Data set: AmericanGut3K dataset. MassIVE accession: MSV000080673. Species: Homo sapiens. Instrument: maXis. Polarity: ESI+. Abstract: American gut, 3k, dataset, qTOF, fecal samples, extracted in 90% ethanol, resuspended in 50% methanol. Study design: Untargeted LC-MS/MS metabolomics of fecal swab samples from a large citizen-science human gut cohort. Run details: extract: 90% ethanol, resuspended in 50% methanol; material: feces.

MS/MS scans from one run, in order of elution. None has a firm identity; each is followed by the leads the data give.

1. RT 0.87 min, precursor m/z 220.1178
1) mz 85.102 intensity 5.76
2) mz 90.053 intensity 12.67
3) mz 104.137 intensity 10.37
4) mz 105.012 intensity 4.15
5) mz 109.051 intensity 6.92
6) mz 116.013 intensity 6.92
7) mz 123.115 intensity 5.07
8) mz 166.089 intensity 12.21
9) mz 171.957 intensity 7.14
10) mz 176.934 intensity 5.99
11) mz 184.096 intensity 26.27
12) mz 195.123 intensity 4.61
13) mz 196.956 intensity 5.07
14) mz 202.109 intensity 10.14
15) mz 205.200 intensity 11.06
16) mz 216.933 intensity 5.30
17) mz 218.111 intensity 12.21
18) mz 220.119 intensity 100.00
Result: Likely formula C9H17NO5 ([M+H]+, ion C9H18NO5+).

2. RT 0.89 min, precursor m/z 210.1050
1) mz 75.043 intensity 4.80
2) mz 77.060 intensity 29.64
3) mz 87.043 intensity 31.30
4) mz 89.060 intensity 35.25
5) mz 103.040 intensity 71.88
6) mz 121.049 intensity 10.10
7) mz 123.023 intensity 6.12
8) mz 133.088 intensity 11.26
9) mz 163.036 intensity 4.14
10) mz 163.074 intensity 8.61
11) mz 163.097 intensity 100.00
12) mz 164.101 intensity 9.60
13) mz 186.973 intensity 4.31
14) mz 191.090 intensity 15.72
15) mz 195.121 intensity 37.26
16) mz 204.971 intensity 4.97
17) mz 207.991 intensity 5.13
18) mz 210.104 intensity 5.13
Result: Not annotated.

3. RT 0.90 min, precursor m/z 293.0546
1) mz 117.959 intensity 7.20
2) mz 133.013 intensity 8.31
3) mz 151.005 intensity 8.31
4) mz 163.121 intensity 9.14
5) mz 169.038 intensity 8.03
6) mz 172.042 intensity 7.48
7) mz 175.992 intensity 7.48
8) mz 177.041 intensity 16.06
9) mz 189.042 intensity 8.31
10) mz 195.053 intensity 17.46
11) mz 239.080 intensity 9.14
12) mz 247.009 intensity 9.69
13) mz 247.049 intensity 46.53
14) mz 249.909 intensity 9.69
15) mz 265.024 intensity 7.20
16) mz 265.060 intensity 100.00 <C15H9N2O3+ loss of CO>
17) mz 265.986 intensity 8.03
18) mz 267.067 intensity 9.42
Result: Best ion formula, uncertain: C16H9N2O4+. A better scan would help confirm this. Confidence 0.74.

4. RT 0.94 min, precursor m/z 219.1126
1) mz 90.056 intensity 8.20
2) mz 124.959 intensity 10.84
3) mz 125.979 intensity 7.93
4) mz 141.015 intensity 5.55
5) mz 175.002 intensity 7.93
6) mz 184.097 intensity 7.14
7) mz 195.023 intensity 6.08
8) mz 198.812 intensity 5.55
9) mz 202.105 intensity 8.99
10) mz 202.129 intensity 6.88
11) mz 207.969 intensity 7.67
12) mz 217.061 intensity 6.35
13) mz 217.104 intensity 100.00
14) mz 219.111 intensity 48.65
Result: Best ion formula, uncertain: C12H15N2O2+. A better scan would help confirm this.

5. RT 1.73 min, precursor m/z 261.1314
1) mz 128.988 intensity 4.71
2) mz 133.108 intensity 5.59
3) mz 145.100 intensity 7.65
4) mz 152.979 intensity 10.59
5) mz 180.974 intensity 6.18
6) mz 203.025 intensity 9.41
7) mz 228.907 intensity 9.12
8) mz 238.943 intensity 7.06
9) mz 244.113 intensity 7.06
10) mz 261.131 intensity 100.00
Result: Best ion formula, uncertain: C10H22NaO6+. This ion alone may not settle the call.

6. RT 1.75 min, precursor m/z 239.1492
1) mz 84.958 intensity 8.80
2) mz 87.042 intensity 12.61
3) mz 89.060 intensity 100.00 <C4H9O2+>
4) mz 90.943 intensity 7.04
5) mz 107.067 intensity 14.37
6) mz 133.086 intensity 75.10
7) mz 134.088 intensity 9.09
8) mz 151.098 intensity 14.07
9) mz 156.017 intensity 10.56
10) mz 177.114 intensity 8.80
11) mz 192.946 intensity 7.33
12) mz 195.121 intensity 7.33 <C8H19O5+ loss of C2H4O>
13) mz 196.132 intensity 5.28
14) mz 215.913 intensity 8.21
15) mz 234.058 intensity 6.45
16) mz 239.153 intensity 43.12
Result: Likely pentaethylene glycol, OCCOCCOCCOCCOCCO (C10H22O6, [M+H]+). Likely class: Organooxygen compounds. Confidence 0.82.
Candidates for C10H22O6 [M+H]+, with the chance of each: 0.82 pentaethylene glycol, OCCOCCOCCOCCOCCO; 0.18 other

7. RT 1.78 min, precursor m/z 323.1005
1) mz 111.081 intensity 7.16
2) mz 148.991 intensity 5.97
3) mz 160.917 intensity 7.16
4) mz 162.927 intensity 7.87
5) mz 163.029 intensity 12.17
6) mz 166.013 intensity 7.16 <C7H4NO4+>
7) mz 189.047 intensity 6.68
8) mz 203.054 intensity 6.45
9) mz 206.047 intensity 7.16
10) mz 207.053 intensity 26.98 <C10H9NO4+•>
11) mz 208.060 intensity 7.40 <C10H10NO4+>
12) mz 233.070 intensity 14.09 <C15H9N2O+ loss of C3H6O3>
13) mz 251.081 intensity 49.17 <C15H11N2O2+ loss of C3H4O2>
14) mz 277.098 intensity 100.00
15) mz 278.094 intensity 22.19
16) mz 295.107 intensity 51.56 <C17H15N2O3+ loss of CO>
17) mz 296.100 intensity 5.97
18) mz 321.242 intensity 6.45
Result: Best ion formula, uncertain: C18H15N2O4+. A better scan would help confirm this. Confidence 0.69.

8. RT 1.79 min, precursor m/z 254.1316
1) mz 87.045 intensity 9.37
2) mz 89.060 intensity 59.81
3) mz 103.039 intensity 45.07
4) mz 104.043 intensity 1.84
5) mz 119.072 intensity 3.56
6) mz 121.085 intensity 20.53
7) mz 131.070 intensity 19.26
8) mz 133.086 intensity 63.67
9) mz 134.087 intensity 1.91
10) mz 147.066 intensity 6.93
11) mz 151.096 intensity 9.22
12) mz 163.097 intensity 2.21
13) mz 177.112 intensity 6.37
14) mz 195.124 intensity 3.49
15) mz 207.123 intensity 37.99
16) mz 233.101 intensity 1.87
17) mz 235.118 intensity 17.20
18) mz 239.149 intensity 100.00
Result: Not annotated.

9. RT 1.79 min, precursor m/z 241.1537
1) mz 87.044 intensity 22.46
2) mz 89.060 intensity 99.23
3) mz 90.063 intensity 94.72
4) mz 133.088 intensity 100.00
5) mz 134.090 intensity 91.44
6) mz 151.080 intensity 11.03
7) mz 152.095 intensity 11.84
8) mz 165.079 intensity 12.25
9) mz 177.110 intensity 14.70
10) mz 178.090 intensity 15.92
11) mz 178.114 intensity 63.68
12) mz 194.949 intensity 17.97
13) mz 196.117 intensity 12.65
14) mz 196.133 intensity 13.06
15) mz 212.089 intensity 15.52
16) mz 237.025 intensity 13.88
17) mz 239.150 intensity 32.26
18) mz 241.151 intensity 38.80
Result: Best ion formula, uncertain: C12H21N2O3+. A better scan would help confirm this.

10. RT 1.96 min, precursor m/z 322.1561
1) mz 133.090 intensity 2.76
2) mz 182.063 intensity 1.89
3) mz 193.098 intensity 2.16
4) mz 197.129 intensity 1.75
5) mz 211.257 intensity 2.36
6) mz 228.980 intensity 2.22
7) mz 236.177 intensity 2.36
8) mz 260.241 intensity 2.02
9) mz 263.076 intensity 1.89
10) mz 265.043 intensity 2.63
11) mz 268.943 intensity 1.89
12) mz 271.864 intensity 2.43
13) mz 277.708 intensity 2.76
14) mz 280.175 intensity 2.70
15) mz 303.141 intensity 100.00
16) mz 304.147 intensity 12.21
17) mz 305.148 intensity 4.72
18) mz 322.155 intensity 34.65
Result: Best ion formula, uncertain: C19H20N3O2+. A better scan would help confirm this.

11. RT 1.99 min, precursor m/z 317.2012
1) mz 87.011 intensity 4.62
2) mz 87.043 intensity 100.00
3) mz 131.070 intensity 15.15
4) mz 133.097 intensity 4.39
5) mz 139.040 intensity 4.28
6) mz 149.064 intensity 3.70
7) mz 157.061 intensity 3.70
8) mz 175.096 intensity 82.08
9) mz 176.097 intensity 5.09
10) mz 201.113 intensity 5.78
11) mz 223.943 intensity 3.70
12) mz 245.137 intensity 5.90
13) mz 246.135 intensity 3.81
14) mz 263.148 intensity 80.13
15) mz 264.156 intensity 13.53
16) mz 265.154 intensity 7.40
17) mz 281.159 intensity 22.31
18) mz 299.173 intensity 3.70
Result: By mass alone: 87.043 C4H7O2+.

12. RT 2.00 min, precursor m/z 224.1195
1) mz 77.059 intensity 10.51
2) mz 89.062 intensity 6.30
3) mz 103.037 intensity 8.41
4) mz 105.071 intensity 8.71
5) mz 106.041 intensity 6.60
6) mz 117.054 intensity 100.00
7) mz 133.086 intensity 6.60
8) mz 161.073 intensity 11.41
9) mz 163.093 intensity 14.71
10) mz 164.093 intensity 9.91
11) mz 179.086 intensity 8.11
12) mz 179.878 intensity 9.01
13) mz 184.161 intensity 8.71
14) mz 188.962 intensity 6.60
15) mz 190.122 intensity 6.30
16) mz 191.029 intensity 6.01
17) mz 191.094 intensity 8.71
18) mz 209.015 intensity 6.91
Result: No confident match or formula.

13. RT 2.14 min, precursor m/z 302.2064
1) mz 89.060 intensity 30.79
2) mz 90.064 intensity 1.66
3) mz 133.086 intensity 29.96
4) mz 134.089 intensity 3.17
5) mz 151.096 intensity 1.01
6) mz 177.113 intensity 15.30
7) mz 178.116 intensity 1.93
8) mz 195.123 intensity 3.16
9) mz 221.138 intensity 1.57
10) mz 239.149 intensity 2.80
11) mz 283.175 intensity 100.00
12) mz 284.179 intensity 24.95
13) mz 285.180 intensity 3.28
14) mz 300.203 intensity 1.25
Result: Likely magnesium adduct ion: MgC16H31O2Na+. Confidence 0.53.

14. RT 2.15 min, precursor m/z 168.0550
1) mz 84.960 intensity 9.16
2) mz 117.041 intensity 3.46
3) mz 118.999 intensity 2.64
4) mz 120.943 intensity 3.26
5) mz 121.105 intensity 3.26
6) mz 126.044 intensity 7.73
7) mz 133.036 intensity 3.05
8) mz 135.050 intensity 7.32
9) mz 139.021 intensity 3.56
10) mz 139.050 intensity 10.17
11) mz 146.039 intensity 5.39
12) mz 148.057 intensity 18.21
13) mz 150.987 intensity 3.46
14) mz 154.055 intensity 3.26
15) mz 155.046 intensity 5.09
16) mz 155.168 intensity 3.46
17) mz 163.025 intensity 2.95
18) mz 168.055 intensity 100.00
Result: Precursor loses C2H2O to 126.044.

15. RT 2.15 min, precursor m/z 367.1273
1) mz 113.020 intensity 5.66
2) mz 124.996 intensity 5.66
3) mz 137.012 intensity 4.93
4) mz 159.035 intensity 5.95
5) mz 181.039 intensity 4.50
6) mz 189.040 intensity 10.74
7) mz 207.057 intensity 12.05
8) mz 233.072 intensity 26.56 <C15H9N2O+>
9) mz 241.966 intensity 5.37
10) mz 247.087 intensity 7.84 <C16H11N2O+>
11) mz 251.079 intensity 24.82 <C15H11N2O2+>
12) mz 259.085 intensity 5.51 <C17H11N2O+>
13) mz 277.101 intensity 24.96
14) mz 278.110 intensity 5.08
15) mz 321.124 intensity 100.00 <C19H17N2O3+ loss of CH2O2>
16) mz 322.123 intensity 9.72
17) mz 334.122 intensity 5.37
18) mz 365.170 intensity 6.38
Result: Best ion formula, uncertain: C20H19N2O5+. A better scan would help confirm this. Confidence 0.89.

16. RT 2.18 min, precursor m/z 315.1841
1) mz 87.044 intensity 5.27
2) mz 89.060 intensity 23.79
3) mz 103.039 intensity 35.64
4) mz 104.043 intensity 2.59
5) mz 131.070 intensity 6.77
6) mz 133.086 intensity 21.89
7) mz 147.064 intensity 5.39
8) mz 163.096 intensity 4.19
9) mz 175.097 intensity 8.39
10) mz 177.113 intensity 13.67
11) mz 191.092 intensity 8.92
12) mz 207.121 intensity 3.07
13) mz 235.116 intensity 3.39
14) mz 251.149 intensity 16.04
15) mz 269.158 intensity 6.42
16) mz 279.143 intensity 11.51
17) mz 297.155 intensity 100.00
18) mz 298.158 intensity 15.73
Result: Likely magnesium adduct ion: MgC15H31O3S+. Confidence 0.50.

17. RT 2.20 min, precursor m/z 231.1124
1) mz 106.040 intensity 6.55
2) mz 112.854 intensity 10.61
3) mz 130.067 intensity 5.87
4) mz 140.918 intensity 7.67
5) mz 143.073 intensity 26.20 <C10H9N+•>
6) mz 146.060 intensity 7.90 <C9H8NO+ loss of C4H7NO>
7) mz 158.097 intensity 100.00 <C11H12N+ loss of C2H3NO2>
8) mz 159.102 intensity 6.32
9) mz 168.085 intensity 24.38
10) mz 169.079 intensity 6.32
11) mz 170.053 intensity 7.00
12) mz 170.094 intensity 12.19
13) mz 187.125 intensity 7.00
14) mz 188.073 intensity 12.19
15) mz 196.082 intensity 9.48
16) mz 198.119 intensity 7.00
17) mz 214.085 intensity 33.18 <C13H12NO2+ loss of NH3>
18) mz 231.113 intensity 39.28 <precursor>
Result: Likely Tetrahydroharman-3-carboxylic acid, CC1NC(C(=O)O)Cc2c1[nH]c1ccccc21 (C13H14N2O2, [M+H]+). Likely class: Harmala alkaloids. A better scan would help confirm this. Confidence 0.80.
Candidates for C13H14N2O2 [M+H]+, with the chance of each: 0.80 Tetrahydroharman-3-carboxylic acid, CC1NC(C(=O)O)Cc2c1[nH]c1ccccc21; 0.20 other

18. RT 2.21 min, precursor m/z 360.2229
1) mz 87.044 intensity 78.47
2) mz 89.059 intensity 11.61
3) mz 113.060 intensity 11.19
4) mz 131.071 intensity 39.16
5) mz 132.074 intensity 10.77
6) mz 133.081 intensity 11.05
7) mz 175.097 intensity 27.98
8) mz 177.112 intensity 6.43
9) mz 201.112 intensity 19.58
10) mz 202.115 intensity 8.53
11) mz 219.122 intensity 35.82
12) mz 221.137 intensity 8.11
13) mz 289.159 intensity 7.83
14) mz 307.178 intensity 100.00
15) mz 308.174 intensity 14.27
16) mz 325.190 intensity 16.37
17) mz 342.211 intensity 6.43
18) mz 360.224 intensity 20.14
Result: By mass alone: 131.071 C6H11O3+, 113.060 C6H9O2+, 89.059 C4H9O2+, 87.044 C4H7O2+.

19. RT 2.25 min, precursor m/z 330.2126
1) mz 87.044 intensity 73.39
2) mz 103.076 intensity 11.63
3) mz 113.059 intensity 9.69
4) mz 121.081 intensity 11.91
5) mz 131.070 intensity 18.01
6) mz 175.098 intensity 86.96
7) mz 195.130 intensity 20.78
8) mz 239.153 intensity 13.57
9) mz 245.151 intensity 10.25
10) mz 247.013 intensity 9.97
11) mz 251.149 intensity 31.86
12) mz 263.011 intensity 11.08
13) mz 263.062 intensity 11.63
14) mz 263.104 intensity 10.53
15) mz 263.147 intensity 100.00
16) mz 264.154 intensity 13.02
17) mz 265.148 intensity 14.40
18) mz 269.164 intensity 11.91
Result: By mass alone: 103.076 C5H11O2+, 87.044 C4H7O2+.

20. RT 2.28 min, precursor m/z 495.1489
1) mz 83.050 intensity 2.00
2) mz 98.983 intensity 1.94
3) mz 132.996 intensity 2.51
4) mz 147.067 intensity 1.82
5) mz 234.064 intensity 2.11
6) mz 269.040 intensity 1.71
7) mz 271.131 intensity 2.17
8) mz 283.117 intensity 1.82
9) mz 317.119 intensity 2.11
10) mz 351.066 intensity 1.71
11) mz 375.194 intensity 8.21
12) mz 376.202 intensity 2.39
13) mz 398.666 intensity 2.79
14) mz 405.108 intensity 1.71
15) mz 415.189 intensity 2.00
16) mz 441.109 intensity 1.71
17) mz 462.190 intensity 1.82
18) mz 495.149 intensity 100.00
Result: Best ion formula, uncertain: C19H28KN4O9+. This ion alone may not settle the call.

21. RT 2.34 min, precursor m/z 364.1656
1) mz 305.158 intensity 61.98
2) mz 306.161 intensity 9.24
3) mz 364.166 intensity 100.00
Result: The ion is C21H22N3O3+. A better scan would help confirm this.

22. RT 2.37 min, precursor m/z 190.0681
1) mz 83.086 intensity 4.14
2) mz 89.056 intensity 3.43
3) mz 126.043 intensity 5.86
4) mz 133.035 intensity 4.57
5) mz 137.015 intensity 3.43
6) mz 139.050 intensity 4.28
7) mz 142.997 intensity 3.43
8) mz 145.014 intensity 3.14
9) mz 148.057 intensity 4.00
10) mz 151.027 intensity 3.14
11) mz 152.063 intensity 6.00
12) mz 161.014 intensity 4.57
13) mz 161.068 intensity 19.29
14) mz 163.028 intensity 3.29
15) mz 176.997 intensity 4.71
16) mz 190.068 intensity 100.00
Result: Precursor loses C2H2O to 148.057.

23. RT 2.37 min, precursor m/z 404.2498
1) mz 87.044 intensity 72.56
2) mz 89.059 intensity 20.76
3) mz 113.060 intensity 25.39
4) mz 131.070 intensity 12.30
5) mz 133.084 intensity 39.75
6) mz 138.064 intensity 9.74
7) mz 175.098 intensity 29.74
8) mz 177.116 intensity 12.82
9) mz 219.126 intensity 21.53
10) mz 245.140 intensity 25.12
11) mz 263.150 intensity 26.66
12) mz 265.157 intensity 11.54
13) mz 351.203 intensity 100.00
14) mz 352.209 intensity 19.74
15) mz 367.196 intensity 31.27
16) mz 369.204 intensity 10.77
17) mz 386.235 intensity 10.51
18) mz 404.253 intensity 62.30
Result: By mass alone: 113.060 C6H9O2+, 89.059 C4H9O2+, 87.044 C4H7O2+.

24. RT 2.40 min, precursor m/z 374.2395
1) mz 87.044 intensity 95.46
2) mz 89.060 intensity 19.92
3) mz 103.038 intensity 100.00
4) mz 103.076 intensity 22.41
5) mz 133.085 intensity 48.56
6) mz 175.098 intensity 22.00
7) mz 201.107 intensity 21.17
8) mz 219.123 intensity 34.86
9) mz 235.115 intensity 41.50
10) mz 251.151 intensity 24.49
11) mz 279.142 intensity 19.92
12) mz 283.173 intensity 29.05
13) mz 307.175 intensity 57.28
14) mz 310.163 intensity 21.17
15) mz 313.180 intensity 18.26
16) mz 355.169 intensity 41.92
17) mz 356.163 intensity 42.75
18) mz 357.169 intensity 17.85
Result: By mass alone: 103.076 C5H11O2+, 103.038 C4H7O3+, 89.060 C4H9O2+, 87.044 C4H7O2+.

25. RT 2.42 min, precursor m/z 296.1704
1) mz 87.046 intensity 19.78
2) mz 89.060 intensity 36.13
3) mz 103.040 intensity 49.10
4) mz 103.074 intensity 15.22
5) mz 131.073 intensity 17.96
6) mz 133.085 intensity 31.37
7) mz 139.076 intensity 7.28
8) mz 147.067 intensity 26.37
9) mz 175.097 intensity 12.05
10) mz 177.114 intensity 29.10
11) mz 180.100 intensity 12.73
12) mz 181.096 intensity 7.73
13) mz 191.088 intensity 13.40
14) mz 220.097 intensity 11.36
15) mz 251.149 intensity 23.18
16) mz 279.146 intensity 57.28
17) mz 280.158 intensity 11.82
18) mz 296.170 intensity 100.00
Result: The ion is C12H26NO7+.
